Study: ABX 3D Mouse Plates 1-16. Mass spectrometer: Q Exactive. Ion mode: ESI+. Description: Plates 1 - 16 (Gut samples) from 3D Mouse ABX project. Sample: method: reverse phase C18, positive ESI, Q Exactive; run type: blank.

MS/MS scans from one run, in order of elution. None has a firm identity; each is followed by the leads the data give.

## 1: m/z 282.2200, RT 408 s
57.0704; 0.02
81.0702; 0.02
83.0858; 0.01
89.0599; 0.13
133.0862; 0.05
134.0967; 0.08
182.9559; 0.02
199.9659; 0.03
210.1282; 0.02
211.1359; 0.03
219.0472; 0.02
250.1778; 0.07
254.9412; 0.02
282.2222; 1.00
By mass alone: 134.0967 C9H12N+, 83.0858 C6H11+, 81.0702 C6H9+, 57.0704 C4H9+. No confident formula. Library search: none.

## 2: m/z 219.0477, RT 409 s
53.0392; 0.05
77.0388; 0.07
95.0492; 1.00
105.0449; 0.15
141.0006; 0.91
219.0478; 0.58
Likely Diphenylsulfone, O=S(=O)(c1ccccc1)c1ccccc1 (C12H10O2S, [M+H]+).
Structure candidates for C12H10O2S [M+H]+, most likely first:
  Diphenylsulfone, O=S(=O)(c1ccccc1)c1ccccc1 (90%)
  not listed (10%)
Peaks:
  53.0392 C4H5+ (C8H6O2S lost)
  77.0388 C6H5+ phenyl
  95.0492 C6H7O+ (C6H4OS lost)
  141.0006 C6H5O2S+ from *S(=O)(=O)c1ccccc1
  219.0478 C12H11O2S+ (precursor)

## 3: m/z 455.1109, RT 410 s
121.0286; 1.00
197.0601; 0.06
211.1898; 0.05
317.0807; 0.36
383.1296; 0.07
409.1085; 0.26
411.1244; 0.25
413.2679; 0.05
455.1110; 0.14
Ion formula probably C27H19O7+.
Peaks:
  197.0601 C13H9O2+
  317.0807 C20H13O4+ (C7H6O3 lost)
  383.1296 C25H19O4+ (C2O3 lost)
  409.1085 C26H17O5+ (CH2O2 lost)
  411.1244 C26H19O5+ (CO2 lost)
  455.1110 C27H19O7+ (precursor)

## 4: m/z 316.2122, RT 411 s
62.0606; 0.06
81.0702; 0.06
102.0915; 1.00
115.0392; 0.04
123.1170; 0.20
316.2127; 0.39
Ion C16H30NO5+, likely [M+H]+ of C16H29NO5; structure open.
Structure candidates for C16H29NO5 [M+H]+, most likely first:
  COC(=O)CCC(=O)OCCN1C(C)(C)CC(O)CC1(C)C (11%)
  CC1(C)CC(OC(=O)CCCC(=O)O)CC(C)(C)N1CCO (in silico) (3%)
  COC(=O)CCC(=O)OC1CC(C)(C)N(CCO)C(C)(C)C1 (in silico) (3%)
  not listed (83%)
Peaks:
  62.0606 C2H8NO+
  81.0702 C6H9+
  102.0915 C5H12NO+
  115.0392 C5H7O3+
  123.1170 C9H15+ (C7H15NO5 lost)
  316.2127 C16H30NO5+ (precursor)

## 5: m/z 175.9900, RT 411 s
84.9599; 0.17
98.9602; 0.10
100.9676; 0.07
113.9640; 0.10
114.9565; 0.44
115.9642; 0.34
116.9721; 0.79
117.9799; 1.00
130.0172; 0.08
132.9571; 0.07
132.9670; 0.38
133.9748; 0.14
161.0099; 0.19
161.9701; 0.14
Reads as inorganic or metal-containing ion.

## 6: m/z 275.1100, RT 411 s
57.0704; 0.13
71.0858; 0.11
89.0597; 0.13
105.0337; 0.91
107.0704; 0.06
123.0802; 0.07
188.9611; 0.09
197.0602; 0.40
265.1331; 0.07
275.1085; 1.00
By mass alone: 107.0704 C4H11O3+, 89.0597 C4H9O2+, 71.0858 C5H11+, 57.0704 C4H9+. Tentative formulas, best first: C16H19O2S+ (65% of fragment height). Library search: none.

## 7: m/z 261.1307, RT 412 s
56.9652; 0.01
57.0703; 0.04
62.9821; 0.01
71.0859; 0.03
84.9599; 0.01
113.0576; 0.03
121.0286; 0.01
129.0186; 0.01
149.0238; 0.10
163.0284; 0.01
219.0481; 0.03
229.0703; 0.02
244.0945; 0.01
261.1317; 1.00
By mass alone: 71.0859 C5H11+, 57.0703 C4H9+. No confident formula. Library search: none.

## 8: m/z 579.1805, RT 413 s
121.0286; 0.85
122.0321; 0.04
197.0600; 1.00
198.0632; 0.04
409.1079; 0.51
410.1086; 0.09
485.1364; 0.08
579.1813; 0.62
Ion formula probably C38H27O6+.
Peaks:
  197.0600 C13H9O2+
  409.1079 C26H17O5+ (C12H10O lost)
  485.1364 C32H21O5+ (C6H6O lost)
  579.1813 C38H27O6+ (precursor)

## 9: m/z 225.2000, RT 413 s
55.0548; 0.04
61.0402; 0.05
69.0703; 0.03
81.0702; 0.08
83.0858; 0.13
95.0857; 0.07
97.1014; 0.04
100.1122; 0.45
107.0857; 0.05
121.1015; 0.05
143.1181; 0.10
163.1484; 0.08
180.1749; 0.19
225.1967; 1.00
No confident formula. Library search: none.

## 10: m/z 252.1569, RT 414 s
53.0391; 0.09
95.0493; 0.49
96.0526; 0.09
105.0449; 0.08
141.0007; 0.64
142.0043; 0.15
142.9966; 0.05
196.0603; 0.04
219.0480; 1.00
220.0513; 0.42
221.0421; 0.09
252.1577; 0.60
By mass alone: 53.0391 C4H5+. No confident formula. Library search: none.

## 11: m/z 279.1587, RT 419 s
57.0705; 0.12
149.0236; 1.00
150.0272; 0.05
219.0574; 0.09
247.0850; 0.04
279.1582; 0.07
Ion C16H23O4+, likely [M+H]+ of C16H22O4; structure open.
Structure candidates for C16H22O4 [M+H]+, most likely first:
  Dibutyl phthalate, CCCCOC(=O)c1ccccc1C(=O)OCCCC (30%)
  Diisobutyl phthalate, CC(C)COC(=O)c1ccccc1C(=O)OCC(C)C (6%)
  not listed (64%)
Peaks:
  57.0705 C4H9+
  149.0236 C8H5O3+ (C8H18O lost)
  279.1582 C16H23O4+ (precursor)

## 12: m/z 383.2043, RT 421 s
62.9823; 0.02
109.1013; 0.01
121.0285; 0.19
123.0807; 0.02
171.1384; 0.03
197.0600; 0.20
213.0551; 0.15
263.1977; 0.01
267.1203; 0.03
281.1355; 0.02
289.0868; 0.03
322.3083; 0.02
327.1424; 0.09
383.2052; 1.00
Ion formula C18H32NaO7+; adduct and structure open.

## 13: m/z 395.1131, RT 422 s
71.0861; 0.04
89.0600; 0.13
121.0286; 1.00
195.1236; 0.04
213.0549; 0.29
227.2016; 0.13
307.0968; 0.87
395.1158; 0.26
Tentative formulas, best first: C22H19O7+ (70% of fragment height). If C22H19O7+: main product ions: 307.0968 C19H15O4+, 213.0549 C13H9O3+, 89.0600 C4H9O2+. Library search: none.

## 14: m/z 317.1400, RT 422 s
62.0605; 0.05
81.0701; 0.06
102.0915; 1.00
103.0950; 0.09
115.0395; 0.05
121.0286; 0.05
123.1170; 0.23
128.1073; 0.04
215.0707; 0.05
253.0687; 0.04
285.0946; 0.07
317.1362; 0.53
By mass alone: 123.1170 C9H15+, 81.0701 C6H9+, 62.0605 C2H8NO+. No confident formula. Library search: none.

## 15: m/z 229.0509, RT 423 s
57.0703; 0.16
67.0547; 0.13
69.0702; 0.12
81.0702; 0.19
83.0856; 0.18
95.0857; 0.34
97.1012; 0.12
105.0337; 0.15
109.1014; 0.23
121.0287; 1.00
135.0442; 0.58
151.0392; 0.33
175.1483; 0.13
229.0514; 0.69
No confident formula. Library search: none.

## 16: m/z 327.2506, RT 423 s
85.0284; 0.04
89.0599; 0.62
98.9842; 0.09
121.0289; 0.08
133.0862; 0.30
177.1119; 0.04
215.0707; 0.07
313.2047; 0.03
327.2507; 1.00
Ion formula probably C17H36NaO4+.
Peaks:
  85.0284 C4H5O2+
  327.2507 C17H36NaO4+ (precursor)

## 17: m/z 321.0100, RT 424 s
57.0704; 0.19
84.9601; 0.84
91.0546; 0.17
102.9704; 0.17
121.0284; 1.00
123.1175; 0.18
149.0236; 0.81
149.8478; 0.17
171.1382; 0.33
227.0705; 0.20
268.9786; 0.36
By mass alone: 91.0546 C7H7+, 57.0704 C4H9+. No confident formula. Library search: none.

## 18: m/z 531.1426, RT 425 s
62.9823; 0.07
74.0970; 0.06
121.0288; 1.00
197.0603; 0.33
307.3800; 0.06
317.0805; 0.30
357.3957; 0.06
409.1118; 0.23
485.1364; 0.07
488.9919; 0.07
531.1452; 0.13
By mass alone: 74.0970 C4H12N+. Tentative formulas, best first: C25H27N2O9S+ (75% of fragment height); C19H28N2NaO14+ (75% of fragment height). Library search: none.

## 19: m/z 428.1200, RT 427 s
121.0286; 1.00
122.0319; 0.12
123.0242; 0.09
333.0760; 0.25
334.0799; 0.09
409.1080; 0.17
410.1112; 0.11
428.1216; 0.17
Precursor loses H2O to 410.1112. No confident formula. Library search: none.

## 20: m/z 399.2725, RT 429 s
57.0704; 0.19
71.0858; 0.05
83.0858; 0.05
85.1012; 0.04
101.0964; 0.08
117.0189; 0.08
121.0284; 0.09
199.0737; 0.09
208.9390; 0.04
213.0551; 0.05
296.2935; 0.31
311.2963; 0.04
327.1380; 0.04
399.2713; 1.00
By mass alone: 85.1012 C6H13+, 83.0858 C6H11+, 71.0858 C5H11+, 57.0704 C4H9+. No confident formula. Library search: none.

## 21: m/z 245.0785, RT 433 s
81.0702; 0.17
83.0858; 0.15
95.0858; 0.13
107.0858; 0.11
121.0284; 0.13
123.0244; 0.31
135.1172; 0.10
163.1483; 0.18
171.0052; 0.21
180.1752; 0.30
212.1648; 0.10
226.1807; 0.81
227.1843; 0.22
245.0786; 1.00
By mass alone: 107.0858 C8H11+, 95.0858 C7H11+, 83.0858 C6H11+, 81.0702 C6H9+. No confident formula. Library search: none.

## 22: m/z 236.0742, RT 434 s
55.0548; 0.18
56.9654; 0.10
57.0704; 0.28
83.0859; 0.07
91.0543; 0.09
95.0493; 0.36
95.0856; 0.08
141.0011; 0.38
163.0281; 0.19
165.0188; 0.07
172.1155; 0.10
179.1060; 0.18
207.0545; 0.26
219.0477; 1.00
[M+NH4]+ of C12H10O2S; a weak lead is Diphenylsulfone, O=S(=O)(c1ccccc1)c1ccccc1 or something close to it.
Structure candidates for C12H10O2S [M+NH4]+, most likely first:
  Diphenylsulfone, O=S(=O)(c1ccccc1)c1ccccc1 (15%)
  not listed (85%)
Peaks:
  55.0548 C4H7+ (C8H7NO2S lost)
  57.0704 C4H9+ (C8H5NO2S lost)
  83.0859 C6H11+ (C6H3NO2S lost)
  91.0543 C7H7+ (C5H7NO2S lost)
  95.0493 C6H7O+ (C6H7NOS lost)
  95.0856 C7H11+ (C5H3NO2S lost)
  141.0011 C6H5O2S+ (C6H9N lost)
  219.0477 C12H11O2S+ (NH3 lost)

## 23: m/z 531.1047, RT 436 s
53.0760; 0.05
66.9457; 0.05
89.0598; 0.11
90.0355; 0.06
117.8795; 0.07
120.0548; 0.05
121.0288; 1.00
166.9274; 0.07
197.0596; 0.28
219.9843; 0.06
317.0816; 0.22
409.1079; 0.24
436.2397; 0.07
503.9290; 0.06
By mass alone: 89.0598 C4H9O2+. Tentative formulas, best first: C18H24N2NaO15+ (65% of fragment height). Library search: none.

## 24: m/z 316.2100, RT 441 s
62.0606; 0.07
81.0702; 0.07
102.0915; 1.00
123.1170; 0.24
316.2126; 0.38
Ion C16H30NO5+, likely [M+H]+ of C16H29NO5; structure open. Class: Fatty Acyls.
Structure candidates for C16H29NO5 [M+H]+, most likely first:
  COC(=O)CCC(=O)OCCN1C(C)(C)CC(O)CC1(C)C (11%)
  CC1(C)CC(OC(=O)CCCC(=O)O)CC(C)(C)N1CCO (in silico) (3%)
  COC(=O)CCC(=O)OC1CC(C)(C)N(CCO)C(C)(C)C1 (in silico) (3%)
  not listed (83%)
Peaks:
  62.0606 C2H8NO+
  81.0702 C6H9+
  102.0915 C5H12NO+
  123.1170 C9H15+ (C7H15NO5 lost)
  316.2126 C16H30NO5+ (precursor)

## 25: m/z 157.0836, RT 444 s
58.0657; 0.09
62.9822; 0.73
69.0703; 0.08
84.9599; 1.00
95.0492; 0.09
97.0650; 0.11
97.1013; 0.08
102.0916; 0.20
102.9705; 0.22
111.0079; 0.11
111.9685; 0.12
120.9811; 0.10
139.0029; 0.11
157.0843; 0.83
No confident formula. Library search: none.

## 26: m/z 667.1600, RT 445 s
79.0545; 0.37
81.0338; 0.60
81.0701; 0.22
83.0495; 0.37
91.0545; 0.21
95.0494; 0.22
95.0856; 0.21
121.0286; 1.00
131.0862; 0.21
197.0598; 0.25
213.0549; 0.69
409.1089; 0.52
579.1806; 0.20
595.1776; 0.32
By mass alone: 131.0862 C10H11+, 95.0856 C7H11+, 91.0545 C7H7+, 81.0701 C6H9+, 79.0545 C6H7+. No confident formula. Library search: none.

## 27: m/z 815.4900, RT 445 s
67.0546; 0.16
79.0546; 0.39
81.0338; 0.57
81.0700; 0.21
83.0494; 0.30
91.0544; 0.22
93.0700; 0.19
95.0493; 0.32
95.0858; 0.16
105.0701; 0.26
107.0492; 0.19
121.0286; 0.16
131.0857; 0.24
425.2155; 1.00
By mass alone: 131.0857 C10H11+, 105.0701 C8H9+, 95.0858 C7H11+, 93.0700 C7H9+, 91.0544 C7H7+, 81.0700 C6H9+, 79.0546 C6H7+, 67.0546 C5H7+. No confident formula. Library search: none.

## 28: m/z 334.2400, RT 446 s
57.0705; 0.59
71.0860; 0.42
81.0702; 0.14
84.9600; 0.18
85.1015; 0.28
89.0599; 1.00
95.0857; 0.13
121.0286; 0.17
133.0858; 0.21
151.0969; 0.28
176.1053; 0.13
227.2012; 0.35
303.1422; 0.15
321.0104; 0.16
By mass alone: 95.0857 C7H11+, 89.0599 C4H9O2+, 85.1015 C6H13+, 81.0702 C6H9+, 71.0860 C5H11+, 57.0705 C4H9+. No confident formula. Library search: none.

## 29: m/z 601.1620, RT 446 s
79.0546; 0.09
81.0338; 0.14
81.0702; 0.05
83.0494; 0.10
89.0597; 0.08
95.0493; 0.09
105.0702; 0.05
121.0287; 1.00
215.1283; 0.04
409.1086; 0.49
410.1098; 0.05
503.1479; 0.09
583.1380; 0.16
By mass alone: 105.0702 C8H9+, 89.0597 C4H9O2+, 79.0546 C6H7+. No confident formula. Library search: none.
